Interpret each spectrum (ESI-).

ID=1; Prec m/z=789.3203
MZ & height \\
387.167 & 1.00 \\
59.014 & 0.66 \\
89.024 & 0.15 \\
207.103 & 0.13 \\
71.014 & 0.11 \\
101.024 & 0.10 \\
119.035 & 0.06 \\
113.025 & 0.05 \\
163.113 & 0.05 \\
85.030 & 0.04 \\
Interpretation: Tentative composition C36H53O19-. (p = 0.57). CE 27.5.
Fragment ions: m/z 59.014 C2H3O2- | m/z 71.014 C3H3O2- | m/z 85.030 C4H5O2- | m/z 89.024 C3H5O3- | m/z 101.024 C4H5O3- | m/z 113.025 C5H5O3- | m/z 119.035 C4H7O4- | m/z 163.113 C11H15O- | m/z 207.103 C12H15O3- | m/z 387.167 C18H27O9-

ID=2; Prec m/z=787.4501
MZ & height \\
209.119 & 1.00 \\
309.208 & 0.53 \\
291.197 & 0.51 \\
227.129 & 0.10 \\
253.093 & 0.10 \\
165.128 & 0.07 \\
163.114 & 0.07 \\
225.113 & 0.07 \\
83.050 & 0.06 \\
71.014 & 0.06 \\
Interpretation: By mass alone: 165.128 C11H17O-, 163.114 C11H15O-, 83.050 C5H7O-, 71.014 C3H3O2-. Formula: undetermined. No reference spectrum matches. CE 27.5.

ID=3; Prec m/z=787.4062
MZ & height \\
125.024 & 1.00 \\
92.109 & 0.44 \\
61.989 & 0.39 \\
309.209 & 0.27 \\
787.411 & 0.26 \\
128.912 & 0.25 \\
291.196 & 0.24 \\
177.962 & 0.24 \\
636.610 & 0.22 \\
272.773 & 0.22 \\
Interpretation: By mass alone: 125.024 C6H5O3-. Formula: undetermined. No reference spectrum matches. CE 27.5.

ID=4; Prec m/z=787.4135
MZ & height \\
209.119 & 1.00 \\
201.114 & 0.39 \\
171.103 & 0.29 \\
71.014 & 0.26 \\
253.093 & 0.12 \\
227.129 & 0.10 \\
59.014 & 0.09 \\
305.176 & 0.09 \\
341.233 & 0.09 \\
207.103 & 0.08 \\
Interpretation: By mass alone: 171.103 C9H15O3-, 71.014 C3H3O2-, 59.014 C2H3O2-. Formula: undetermined. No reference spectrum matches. CE 27.5.

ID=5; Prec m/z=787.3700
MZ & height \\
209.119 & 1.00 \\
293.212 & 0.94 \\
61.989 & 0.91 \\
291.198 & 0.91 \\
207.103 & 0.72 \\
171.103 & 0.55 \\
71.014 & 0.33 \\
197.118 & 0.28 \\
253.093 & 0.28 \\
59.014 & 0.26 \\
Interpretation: By mass alone: 171.103 C9H15O3-, 71.014 C3H3O2-, 59.014 C2H3O2-. Formula: undetermined. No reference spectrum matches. CE 27.5.

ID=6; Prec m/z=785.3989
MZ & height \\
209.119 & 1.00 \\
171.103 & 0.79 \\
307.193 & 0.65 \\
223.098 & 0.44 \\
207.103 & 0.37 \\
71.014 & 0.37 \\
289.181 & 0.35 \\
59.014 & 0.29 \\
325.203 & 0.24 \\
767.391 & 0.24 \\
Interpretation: Neutral losses: H2O to 767.391. By mass alone: 171.103 C9H15O3-, 71.014 C3H3O2-, 59.014 C2H3O2-. Formula: undetermined. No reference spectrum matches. CE 27.5.

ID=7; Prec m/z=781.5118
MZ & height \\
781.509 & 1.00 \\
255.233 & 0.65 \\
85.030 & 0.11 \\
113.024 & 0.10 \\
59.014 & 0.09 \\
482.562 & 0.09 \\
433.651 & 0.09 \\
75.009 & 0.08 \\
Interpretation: By mass alone: 113.024 C5H5O3-, 85.030 C4H5O2-, 75.009 C2H3O3-, 59.014 C2H3O2-. Formula: undetermined. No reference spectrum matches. CE 27.5.

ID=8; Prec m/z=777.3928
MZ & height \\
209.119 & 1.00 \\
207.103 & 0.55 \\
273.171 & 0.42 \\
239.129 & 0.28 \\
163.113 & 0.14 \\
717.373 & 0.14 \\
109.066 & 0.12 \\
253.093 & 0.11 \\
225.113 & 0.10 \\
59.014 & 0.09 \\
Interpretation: Neutral losses: C2H4O2 to 717.373. By mass alone: 163.113 C11H15O-, 109.066 C7H9O-, 59.014 C2H3O2-. Formula: undetermined. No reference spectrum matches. CE 27.5.

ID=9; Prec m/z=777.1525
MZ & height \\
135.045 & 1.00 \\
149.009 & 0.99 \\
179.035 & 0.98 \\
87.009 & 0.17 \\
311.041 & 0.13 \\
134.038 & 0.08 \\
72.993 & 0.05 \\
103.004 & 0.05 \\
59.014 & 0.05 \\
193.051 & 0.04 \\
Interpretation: By mass alone: 103.004 C3H3O4-, 87.009 C3H3O3-, 72.993 C2HO3-. Formula: undetermined. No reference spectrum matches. CE 27.5.

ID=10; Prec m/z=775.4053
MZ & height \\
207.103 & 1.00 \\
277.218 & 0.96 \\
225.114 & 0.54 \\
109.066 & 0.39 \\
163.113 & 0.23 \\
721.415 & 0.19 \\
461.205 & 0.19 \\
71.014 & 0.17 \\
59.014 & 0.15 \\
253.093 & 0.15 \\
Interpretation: By mass alone: 109.066 C7H9O-, 71.014 C3H3O2-, 59.014 C2H3O2-. Formula: undetermined. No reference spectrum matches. CE 27.5.

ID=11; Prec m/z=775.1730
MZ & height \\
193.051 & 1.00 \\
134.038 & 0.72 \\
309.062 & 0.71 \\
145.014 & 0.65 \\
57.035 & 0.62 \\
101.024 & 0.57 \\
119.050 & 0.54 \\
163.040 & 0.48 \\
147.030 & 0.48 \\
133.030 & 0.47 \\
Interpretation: By mass alone: 147.030 C5H7O5-, 101.024 C4H5O3-, 57.035 C3H5O-. Formula: undetermined. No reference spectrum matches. CE 27.5.

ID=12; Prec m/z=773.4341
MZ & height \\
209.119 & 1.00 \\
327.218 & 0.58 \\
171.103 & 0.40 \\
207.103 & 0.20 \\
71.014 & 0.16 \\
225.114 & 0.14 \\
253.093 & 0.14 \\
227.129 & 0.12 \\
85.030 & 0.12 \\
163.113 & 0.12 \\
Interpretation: Tentative composition C39H65O15-. (p = 0.59). CE 27.5.
Fragment ions: m/z 71.014 C3H3O2- | m/z 85.030 C4H5O2- | m/z 163.113 C11H15O- | m/z 171.103 C9H15O3- | m/z 207.103 C12H15O3- | m/z 209.119 C12H17O3- | m/z 225.114 C12H17O4- | m/z 227.129 C12H19O4- | m/z 253.093 C9H17O8- | m/z 327.218 C18H31O5-

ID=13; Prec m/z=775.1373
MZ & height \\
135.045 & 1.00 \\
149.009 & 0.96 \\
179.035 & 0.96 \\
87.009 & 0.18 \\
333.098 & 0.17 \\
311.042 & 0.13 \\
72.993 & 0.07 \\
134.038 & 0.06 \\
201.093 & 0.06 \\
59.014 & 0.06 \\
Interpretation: By mass alone: 87.009 C3H3O3-, 72.993 C2HO3-, 59.014 C2H3O2-. Formula: undetermined. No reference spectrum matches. CE 27.5.

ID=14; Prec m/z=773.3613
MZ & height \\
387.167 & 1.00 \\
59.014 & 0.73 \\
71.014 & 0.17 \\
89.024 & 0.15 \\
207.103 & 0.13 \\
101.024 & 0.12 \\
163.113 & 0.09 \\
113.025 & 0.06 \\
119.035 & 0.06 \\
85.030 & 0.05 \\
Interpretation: Tentative composition C37H57O17-. (p = 0.51). CE 27.5.
Fragment ions: m/z 59.014 C2H3O2- | m/z 71.014 C3H3O2- | m/z 85.030 C4H5O2- | m/z 89.024 C3H5O3- | m/z 101.024 C4H5O3- | m/z 113.025 C5H5O3- | m/z 119.035 C4H7O4- | m/z 163.113 C11H15O- | m/z 207.103 C12H15O3- | m/z 387.167 C18H27O9-

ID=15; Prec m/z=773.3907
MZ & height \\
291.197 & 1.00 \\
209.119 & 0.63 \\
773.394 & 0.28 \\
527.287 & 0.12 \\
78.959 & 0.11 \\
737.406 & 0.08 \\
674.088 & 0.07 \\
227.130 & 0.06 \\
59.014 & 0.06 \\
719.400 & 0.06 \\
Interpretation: By mass alone: 59.014 C2H3O2-. Formula: undetermined. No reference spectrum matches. CE 27.5.

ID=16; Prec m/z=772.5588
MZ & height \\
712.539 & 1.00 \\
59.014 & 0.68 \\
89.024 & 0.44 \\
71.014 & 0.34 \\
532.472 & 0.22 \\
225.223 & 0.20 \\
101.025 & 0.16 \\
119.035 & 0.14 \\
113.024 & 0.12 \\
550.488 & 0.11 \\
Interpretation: Tentatively the lipid HexCer 34:2;O3 (C40H75NO9, [M+CH3COO]-). (p = 0.93). CE 27.5.
Fragment ions: m/z 59.014 C2H3O2- | m/z 71.014 C3H3O2- | m/z 89.024 C3H5O3- | m/z 101.025 C4H5O3- | m/z 113.024 C5H5O3- | m/z 119.035 C4H7O4- | m/z 225.223 C15H29O- | m/z 712.539 C40H74NO9-

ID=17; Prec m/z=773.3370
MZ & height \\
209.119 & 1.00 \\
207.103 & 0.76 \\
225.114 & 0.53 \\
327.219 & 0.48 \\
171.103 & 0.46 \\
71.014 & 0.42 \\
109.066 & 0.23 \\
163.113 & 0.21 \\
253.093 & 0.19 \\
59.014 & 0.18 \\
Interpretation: By mass alone: 171.103 C9H15O3-, 163.113 C11H15O-, 109.066 C7H9O-, 71.014 C3H3O2-, 59.014 C2H3O2-. Formula: undetermined. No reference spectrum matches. CE 27.5.

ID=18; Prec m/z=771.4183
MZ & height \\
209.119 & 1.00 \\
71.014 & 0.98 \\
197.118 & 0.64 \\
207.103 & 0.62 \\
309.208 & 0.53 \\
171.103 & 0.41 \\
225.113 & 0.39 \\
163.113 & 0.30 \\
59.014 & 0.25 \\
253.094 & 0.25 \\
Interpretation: Tentative composition C39H63O15-. (p = 0.59). CE 27.5.
Fragment ions: m/z 59.014 C2H3O2- | m/z 71.014 C3H3O2- | m/z 163.113 C11H15O- | m/z 171.103 C9H15O3- | m/z 197.118 C11H17O3- | m/z 207.103 C12H15O3- | m/z 209.119 C12H17O3- | m/z 225.113 C12H17O4- | m/z 253.094 C9H17O8- | m/z 309.208 C18H29O4-

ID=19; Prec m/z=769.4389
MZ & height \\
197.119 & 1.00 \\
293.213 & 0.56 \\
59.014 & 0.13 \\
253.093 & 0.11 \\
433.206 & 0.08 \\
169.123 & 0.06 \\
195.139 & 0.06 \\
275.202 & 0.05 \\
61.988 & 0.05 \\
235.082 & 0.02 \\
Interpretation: Tentative composition C40H65O14-. (p = 0.51). CE 27.5.
Fragment ions: m/z 59.014 C2H3O2- | m/z 169.123 C10H17O2- | m/z 195.139 C12H19O2- | m/z 197.119 C11H17O3- | m/z 253.093 C9H17O8- | m/z 275.202 C18H27O2- | m/z 293.213 C18H29O3- | m/z 433.206 C20H33O10-

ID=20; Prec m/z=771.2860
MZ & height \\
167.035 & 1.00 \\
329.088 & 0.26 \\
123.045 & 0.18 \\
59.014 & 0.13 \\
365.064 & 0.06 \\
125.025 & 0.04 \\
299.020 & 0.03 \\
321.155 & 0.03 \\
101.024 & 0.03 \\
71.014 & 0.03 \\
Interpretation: Tentative composition C39H47O16-. (p = 0.59). CE 27.5.
Fragment ions: m/z 59.014 C2H3O2- | m/z 123.045 C7H7O2- | m/z 125.025 C6H5O3- | m/z 167.035 C8H7O4- | m/z 329.088 C14H17O9-

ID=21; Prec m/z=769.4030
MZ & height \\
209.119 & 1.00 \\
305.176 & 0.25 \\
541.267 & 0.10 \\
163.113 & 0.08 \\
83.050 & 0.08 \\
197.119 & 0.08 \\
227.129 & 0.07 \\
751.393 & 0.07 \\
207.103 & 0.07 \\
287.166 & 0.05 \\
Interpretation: By mass alone: 163.113 C11H15O-, 83.050 C5H7O-. Formula: undetermined. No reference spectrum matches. CE 27.5.

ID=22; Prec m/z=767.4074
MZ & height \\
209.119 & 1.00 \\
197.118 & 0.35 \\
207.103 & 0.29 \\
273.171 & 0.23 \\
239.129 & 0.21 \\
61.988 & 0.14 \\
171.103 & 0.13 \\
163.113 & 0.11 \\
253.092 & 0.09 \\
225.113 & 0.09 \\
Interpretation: By mass alone: 171.103 C9H15O3-, 163.113 C11H15O-. Formula: undetermined. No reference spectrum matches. CE 27.5.

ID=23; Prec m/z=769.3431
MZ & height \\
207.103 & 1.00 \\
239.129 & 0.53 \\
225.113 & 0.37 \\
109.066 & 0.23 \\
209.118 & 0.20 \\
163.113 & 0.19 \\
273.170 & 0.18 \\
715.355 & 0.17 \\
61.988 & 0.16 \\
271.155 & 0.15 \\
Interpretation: By mass alone: 109.066 C7H9O-. Formula: undetermined. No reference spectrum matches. CE 27.5.

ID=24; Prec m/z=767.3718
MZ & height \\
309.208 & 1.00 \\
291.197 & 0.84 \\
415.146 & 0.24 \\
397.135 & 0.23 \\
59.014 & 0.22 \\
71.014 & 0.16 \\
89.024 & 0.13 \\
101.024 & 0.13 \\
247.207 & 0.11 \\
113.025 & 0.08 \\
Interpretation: Tentative composition C35H59O18-. (p = 0.56). CE 27.5.
Fragment ions: m/z 59.014 C2H3O2- | m/z 71.014 C3H3O2- | m/z 89.024 C3H5O3- | m/z 101.024 C4H5O3- | m/z 113.025 C5H5O3- | m/z 247.207 C17H27O- | m/z 291.197 C18H27O3- | m/z 309.208 C18H29O4- | m/z 397.135 C15H25O12- | m/z 415.146 C15H27O13-

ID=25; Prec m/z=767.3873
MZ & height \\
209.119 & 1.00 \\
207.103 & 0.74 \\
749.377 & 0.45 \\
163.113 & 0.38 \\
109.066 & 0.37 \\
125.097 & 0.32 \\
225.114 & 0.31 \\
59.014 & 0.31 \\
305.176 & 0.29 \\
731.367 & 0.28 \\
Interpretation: Neutral losses: H2O to 749.377, 2 H2O to 731.367. By mass alone: 163.113 C11H15O-, 125.097 C8H13O-, 109.066 C7H9O-, 59.014 C2H3O2-. Formula: undetermined. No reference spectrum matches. CE 27.5.

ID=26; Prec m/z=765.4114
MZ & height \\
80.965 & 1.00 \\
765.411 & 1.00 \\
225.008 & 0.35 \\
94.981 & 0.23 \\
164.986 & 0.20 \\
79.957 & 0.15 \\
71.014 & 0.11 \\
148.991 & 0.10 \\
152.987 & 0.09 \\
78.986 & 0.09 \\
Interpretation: Tentative composition C37H65O14S-. (p = 0.50). CE 27.5.
Fragment ions: m/z 71.014 C3H3O2- | m/z 78.986 CH3O2S- | m/z 80.965 HO3S- | m/z 94.981 CH3O3S- | m/z 148.991 C4H5O4S- | m/z 152.987 C3H5O5S- | m/z 164.986 C4H5O5S- | m/z 225.008 C6H9O7S- | m/z 765.411 C37H65O14S- (precursor)

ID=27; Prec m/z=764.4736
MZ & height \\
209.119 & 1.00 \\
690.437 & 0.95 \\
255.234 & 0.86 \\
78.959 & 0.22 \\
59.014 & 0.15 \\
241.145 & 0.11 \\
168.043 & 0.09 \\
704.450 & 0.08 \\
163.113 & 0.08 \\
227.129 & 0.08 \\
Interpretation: Tentatively the lipid PC 28:2;O2 (C36H68NO10P, [M+CH3COO]-). (p = 0.51). CE 27.5.
Fragment ions: m/z 59.014 C2H3O2- | m/z 78.959 O3P- | m/z 163.113 C11H15O- | m/z 168.043 C4H11NO4P- | m/z 209.119 C12H17O3- | m/z 227.129 C12H19O4- | m/z 241.145 C13H21O4- | m/z 255.234 C16H31O2- | m/z 690.437 C35H65NO10P- | m/z 704.450 C36H67NO10P-

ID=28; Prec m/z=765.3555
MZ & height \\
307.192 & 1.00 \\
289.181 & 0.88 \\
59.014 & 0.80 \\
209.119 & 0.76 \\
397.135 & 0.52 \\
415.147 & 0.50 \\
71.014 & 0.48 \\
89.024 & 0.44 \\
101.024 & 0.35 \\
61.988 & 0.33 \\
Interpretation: Tentative composition C35H57O18-. (p = 0.63). CE 27.5.
Fragment ions: m/z 59.014 C2H3O2- | m/z 71.014 C3H3O2- | m/z 89.024 C3H5O3- | m/z 101.024 C4H5O3- | m/z 209.119 C12H17O3- | m/z 289.181 C18H25O3- | m/z 307.192 C18H27O4- | m/z 397.135 C15H25O12- | m/z 415.147 C15H27O13-

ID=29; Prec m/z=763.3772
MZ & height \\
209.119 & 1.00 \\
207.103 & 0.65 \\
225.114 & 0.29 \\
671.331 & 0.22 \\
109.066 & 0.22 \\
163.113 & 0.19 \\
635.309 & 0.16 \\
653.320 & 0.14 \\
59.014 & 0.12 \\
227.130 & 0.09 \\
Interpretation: By mass alone: 163.113 C11H15O-, 109.066 C7H9O-, 59.014 C2H3O2-. Formula: undetermined. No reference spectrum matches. CE 27.5.

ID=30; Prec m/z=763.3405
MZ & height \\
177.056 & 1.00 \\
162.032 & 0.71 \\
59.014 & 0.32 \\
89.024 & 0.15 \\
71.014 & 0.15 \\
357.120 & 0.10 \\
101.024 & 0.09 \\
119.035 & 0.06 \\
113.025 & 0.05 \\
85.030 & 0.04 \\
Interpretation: By mass alone: 113.025 C5H5O3-, 101.024 C4H5O3-, 89.024 C3H5O3-, 71.014 C3H3O2-, 59.014 C2H3O2-. Formula: undetermined. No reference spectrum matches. CE 27.5.

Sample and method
Source given for the study: Cercis glabra
Mass spectrometer: Q Exactive
Title: Reference metabolome of Cercis glabra, several tissues, redundant spectra removed
